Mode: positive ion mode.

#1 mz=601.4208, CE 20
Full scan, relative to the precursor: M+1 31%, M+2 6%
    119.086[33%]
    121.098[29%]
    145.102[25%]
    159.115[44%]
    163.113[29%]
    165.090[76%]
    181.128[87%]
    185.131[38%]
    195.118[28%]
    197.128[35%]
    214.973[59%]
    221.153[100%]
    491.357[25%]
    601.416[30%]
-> Composition C40H57O4+; not identified further. This scan alone may not settle the call. Much of the strong signal is not assigned to this ion. RT = 2.8 min

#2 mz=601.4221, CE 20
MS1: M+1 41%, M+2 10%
    107.085[29%] C8H11+
    119.089[27%]
    131.085[25%] C10H11+
    133.103[26%] C10H13+
    145.103[53%] C11H13+
    157.103[39%]
    159.118[58%] C12H15+
    165.093[52%]
    171.116[25%] C13H15+
    183.117[30%] C14H15+
    185.133[24%] C14H17+
    197.133[31%] C15H17+
    221.142[35%]
    221.154[100%] C14H21O2+
-> Tentative composition C40H57O4+. RT = 2.7 min.
Candidates for C40H56O4 [M+H]+, with the chance of each: Nostoxanthin, CC(C=CC=C(C)C=CC1=C(C)CC(O)C(O)C1(C)C)=CC=CC=C(C)C=CC=C(C)C=CC1=C(C)CC(O)C(O)C1(C)C 8%; 9'-cis-neoxanthin, CC(C=C=C1C(C)(C)CC(O)CC1(C)O)=CC=CC(C)=CC=CC=C(C)C=CC=C(C)C=CC12OC1(C)CC(O)CC2(C)C 4%; none of these 88%

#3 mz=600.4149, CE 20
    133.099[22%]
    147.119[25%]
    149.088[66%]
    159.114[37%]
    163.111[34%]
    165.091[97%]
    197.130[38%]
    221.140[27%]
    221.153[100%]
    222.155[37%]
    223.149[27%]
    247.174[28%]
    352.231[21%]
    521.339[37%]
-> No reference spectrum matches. No confident formula. RT = 2.8 min

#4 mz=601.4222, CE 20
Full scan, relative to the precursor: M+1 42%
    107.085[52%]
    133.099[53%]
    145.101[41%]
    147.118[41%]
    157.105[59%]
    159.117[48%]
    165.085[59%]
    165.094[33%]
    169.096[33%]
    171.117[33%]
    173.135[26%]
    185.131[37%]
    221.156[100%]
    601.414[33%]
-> Tentative composition C40H57O4+. Much of the strong signal is not assigned to this ion. RT = 2.7 min

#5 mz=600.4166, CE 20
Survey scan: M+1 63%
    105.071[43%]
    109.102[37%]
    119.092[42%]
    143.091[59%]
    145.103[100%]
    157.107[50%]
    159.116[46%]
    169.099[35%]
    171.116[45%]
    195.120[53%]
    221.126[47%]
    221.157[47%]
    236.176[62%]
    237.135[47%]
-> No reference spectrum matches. No confident formula. By mass alone: 109.102 C8H13+. RT = 2.6 min

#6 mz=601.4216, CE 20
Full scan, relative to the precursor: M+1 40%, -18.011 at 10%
    107.086[78%] C8H11+
    119.087[60%] C9H11+
    121.102[33%]
    145.102[62%] C11H13+
    155.108[36%] C9H15O2+
    157.101[45%] C12H13+
    159.118[86%] C12H15+
    165.091[68%] C10H13O2+
    171.111[32%]
    171.122[32%]
    197.134[39%] C15H17+
    221.147[59%]
    221.155[100%] C14H21O2+
    601.416[34%]
-> Tentative composition C40H57O4+. RT = 2.7 min.
Candidates for C40H56O4 [M+H]+, with the chance of each: 9'-cis-neoxanthin, CC(C=C=C1C(C)(C)CC(O)CC1(C)O)=CC=CC(C)=CC=CC=C(C)C=CC=C(C)C=CC12OC1(C)CC(O)CC2(C)C 10%; none of these 90%

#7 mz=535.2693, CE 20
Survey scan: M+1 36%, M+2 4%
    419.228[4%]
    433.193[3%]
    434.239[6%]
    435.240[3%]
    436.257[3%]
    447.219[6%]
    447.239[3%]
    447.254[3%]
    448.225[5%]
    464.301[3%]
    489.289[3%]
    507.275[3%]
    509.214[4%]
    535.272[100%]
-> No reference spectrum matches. No confident formula. Losses from the precursor: CO to 507.275. RT = 2.7 min

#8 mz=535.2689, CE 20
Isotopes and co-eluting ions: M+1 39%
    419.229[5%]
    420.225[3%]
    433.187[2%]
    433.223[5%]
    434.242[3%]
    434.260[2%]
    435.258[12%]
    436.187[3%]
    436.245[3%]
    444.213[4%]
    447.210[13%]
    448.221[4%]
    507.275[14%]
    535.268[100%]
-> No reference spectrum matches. No confident formula. Losses from the precursor: CO to 507.275. RT = 2.7 min

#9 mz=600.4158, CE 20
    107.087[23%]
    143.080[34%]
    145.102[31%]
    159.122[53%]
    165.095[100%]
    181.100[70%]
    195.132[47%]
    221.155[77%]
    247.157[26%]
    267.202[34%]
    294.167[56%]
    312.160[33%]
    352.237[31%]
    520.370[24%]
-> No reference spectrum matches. No confident formula. By mass alone: 145.102 C11H13+, 107.087 C8H11+. RT = 2.8 min

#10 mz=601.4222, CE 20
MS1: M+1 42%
    107.088[31%]
    119.086[42%] C9H11+
    121.101[33%]
    133.102[40%] C10H13+
    145.102[80%] C11H13+
    157.100[40%] C12H13+
    159.115[35%]
    161.129[32%]
    165.088[43%]
    171.119[85%] C13H15+
    183.115[33%] C14H15+
    197.130[38%] C15H17+
    203.146[31%]
    221.150[100%]
-> Composition C40H57O4+; not identified further. Class: Prenol lipids. RT = 2.7 min

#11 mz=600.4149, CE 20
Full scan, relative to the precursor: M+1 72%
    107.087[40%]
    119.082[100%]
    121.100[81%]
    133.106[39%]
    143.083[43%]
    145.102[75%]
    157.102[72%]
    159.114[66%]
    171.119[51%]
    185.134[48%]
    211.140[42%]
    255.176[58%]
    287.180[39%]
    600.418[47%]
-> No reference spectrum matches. No confident formula. By mass alone: 145.102 C11H13+, 107.087 C8H11+. RT = 2.6 min

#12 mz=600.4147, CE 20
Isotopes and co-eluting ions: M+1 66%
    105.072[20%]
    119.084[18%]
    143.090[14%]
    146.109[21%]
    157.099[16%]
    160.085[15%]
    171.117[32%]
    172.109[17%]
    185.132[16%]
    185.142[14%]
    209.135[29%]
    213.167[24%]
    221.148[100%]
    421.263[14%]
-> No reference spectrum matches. No confident formula. RT = 2.7 min

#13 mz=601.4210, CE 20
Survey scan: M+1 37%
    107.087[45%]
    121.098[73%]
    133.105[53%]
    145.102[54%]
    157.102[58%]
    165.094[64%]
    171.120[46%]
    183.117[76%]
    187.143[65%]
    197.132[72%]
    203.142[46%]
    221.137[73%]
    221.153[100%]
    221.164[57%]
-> Tentative composition C40H57O4+. Much of the strong signal is not assigned to this ion. RT = 2.8 min

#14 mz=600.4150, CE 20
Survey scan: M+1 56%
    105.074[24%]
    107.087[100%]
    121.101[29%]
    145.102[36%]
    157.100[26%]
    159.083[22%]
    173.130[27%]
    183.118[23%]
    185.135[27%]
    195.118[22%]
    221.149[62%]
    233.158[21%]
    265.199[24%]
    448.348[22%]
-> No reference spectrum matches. No confident formula. By mass alone: 145.102 C11H13+, 107.087 C8H11+. RT = 2.6 min

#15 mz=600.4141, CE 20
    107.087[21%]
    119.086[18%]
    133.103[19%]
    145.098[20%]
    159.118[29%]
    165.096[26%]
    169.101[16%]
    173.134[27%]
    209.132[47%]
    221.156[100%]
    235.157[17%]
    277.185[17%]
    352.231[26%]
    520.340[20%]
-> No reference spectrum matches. No confident formula. By mass alone: 119.086 C9H11+, 107.087 C8H11+. RT = 2.8 min

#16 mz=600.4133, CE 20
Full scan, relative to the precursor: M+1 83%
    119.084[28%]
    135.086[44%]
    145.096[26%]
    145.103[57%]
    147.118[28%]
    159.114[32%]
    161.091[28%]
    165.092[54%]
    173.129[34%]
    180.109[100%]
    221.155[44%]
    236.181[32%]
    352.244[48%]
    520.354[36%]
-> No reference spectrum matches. No confident formula. RT = 2.9 min

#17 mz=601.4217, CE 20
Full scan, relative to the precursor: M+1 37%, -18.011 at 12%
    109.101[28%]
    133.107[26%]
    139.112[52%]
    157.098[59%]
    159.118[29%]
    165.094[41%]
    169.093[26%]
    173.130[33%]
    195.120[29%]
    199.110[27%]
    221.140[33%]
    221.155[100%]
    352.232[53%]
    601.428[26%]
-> Composition C40H57O4+; not identified further. This scan alone may not settle the call. Much of the strong signal is not assigned to this ion. RT = 2.9 min

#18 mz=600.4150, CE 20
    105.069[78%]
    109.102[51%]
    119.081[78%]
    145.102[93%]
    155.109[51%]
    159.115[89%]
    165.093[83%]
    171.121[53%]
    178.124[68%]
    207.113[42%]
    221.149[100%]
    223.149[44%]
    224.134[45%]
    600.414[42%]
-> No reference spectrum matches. No confident formula. By mass alone: 109.102 C8H13+. RT = 2.8 min

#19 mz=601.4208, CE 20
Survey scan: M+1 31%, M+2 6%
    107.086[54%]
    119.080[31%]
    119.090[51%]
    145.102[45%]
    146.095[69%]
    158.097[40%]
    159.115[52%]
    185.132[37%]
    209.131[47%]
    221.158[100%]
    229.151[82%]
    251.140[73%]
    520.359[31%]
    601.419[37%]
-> Composition C40H57O4+; not identified further. This scan alone may not settle the call. Much of the strong signal is not assigned to this ion. RT = 2.8 min

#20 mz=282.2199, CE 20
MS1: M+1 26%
    102.091[3%]
    105.068[18%] C8H9+
    106.069[3%]
    117.056[5%]
    134.095[100%] C9H12N+
    135.101[16%]
    155.977[3%]
    165.156[3%]
    165.805[6%]
    170.100[5%]
    210.120[8%]
    210.131[3%]
    224.143[3%]
    282.221[100%] C20H28N+ (precursor)
-> Likely DBDPA, CC(C)(C)c1ccc(Nc2ccc(C(C)(C)C)cc2)cc1 or a close isomer (C20H27N, [M+H]+). This scan alone may not settle the call. RT = 2.7 min.
Candidates for C20H27N [M+H]+, with the chance of each: DBDPA, CC(C)(C)c1ccc(Nc2ccc(C(C)(C)C)cc2)cc1 42%; N-phenyl-4-(2,4,4-trimethylpentan-2-yl)aniline, CC(C)(C)CC(C)(C)c1ccc(Nc2ccccc2)cc1 20%; none of these 38%

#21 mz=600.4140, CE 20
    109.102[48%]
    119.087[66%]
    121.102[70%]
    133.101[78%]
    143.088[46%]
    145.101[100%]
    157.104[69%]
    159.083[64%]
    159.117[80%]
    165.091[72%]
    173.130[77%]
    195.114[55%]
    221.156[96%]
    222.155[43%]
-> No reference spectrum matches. No confident formula. By mass alone: 159.117 C12H15+, 109.102 C8H13+. RT = 2.7 min

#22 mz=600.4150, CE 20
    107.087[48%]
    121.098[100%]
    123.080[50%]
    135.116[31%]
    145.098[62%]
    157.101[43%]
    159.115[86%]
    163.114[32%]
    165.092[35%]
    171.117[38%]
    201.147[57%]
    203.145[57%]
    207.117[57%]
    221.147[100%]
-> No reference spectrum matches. No confident formula. By mass alone: 107.087 C8H11+. RT = 2.8 min

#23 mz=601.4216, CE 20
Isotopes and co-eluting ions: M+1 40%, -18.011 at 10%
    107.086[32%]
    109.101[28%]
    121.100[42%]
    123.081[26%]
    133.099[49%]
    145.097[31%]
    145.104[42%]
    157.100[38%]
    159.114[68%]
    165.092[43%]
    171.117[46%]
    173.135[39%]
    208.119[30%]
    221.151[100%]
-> Composition C40H57O4+; not identified further. This scan alone may not settle the call. Much of the strong signal is not assigned to this ion. RT = 2.7 min

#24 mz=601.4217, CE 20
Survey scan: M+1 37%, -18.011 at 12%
    109.104[25%]
    121.100[25%]
    145.100[32%] C11H13+
    157.098[25%]
    165.094[64%]
    181.120[27%]
    183.118[29%] C14H15+
    185.122[35%]
    197.133[29%] C15H17+
    221.152[100%] C14H21O2+
    222.160[23%]
    223.153[32%]
    413.287[21%] C30H37O+
    601.425[34%] C40H57O4+ (precursor)
-> Composition C40H57O4+; not identified further. This scan alone may not settle the call. RT = 2.9 min

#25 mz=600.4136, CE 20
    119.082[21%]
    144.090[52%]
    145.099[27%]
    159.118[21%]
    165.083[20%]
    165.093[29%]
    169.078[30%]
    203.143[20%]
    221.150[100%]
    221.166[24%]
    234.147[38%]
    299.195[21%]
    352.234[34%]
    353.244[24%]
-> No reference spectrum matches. No confident formula. RT = 2.9 min

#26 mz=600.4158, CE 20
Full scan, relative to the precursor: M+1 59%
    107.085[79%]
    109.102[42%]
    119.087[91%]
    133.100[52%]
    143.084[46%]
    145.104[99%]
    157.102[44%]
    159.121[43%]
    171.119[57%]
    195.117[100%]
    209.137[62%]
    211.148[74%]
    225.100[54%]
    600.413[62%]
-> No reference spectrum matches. No confident formula. By mass alone: 109.102 C8H13+. RT = 2.6 min

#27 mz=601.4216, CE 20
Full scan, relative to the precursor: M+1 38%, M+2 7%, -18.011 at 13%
    107.048[27%] C7H7O+
    119.087[36%] C9H11+
    143.084[32%] C11H11+
    145.104[29%]
    147.083[22%]
    159.116[23%] C12H15+
    163.109[31%]
    165.092[40%] C10H13O2+
    173.133[25%] C13H17+
    183.104[30%]
    203.142[28%] C14H19O+
    209.127[38%]
    211.141[39%]
    221.154[100%] C14H21O2+
-> Tentative composition C40H57O4+. This scan alone may not settle the call. RT = 2.9 min

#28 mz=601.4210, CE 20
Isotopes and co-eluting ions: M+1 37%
    107.086[40%] C8H11+
    119.086[38%] C9H11+
    121.101[55%]
    133.103[40%]
    135.118[65%] C10H15+
    145.101[50%] C11H13+
    147.115[38%] C11H15+
    155.108[35%] C9H15O2+
    157.091[46%]
    157.101[63%] C12H13+
    165.097[35%]
    195.103[48%] C11H15O3+
    221.133[35%] C17H17+
    221.153[100%] C14H21O2+
-> Tentative composition C40H57O4+. RT = 2.8 min.
Candidates for C40H56O4 [M+H]+, with the chance of each: Nostoxanthin, CC(C=CC=C(C)C=CC1=C(C)CC(O)C(O)C1(C)C)=CC=CC=C(C)C=CC=C(C)C=CC1=C(C)CC(O)C(O)C1(C)C 14%; none of these 86%

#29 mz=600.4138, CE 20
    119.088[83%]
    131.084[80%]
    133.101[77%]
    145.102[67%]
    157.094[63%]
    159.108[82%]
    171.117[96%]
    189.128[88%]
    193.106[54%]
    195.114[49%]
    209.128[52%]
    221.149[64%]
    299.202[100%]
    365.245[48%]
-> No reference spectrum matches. No confident formula. RT = 2.8 min

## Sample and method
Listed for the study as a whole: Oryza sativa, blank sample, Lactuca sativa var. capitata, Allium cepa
Acquired on: Waters Xevo G2 Q-Tof
Sample metadata: organism: Eutrema japonicum; tissue: leaf, stem
Data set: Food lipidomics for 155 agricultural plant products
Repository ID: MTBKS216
